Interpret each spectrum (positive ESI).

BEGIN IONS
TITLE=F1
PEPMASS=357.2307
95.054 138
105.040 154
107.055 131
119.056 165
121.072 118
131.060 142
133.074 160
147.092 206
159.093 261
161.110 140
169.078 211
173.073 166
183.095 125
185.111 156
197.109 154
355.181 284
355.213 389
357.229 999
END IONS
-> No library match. No formula scored well. Small ions: 147.092 C9H11N2+, 131.060 C8H7N2+. Retention time: 7.1 min.

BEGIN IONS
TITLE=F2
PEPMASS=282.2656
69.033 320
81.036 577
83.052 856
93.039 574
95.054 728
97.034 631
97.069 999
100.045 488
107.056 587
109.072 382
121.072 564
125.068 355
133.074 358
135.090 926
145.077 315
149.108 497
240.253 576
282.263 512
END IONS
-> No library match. No formula scored well. Small ions: 69.033 C4H5O+. Retention time: 7.1 min.

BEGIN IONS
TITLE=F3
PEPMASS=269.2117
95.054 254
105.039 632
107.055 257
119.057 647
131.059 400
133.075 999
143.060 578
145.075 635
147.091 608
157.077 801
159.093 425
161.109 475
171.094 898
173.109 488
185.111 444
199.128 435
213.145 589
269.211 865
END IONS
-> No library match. No formula scored well. Retention time: 7.3 min.

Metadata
Organism: Lobophytum sp.
Mass spectrometer: maXis
Material: soft coral extract
Title: Soft Coral Lobophytum in Sabang Island 2020
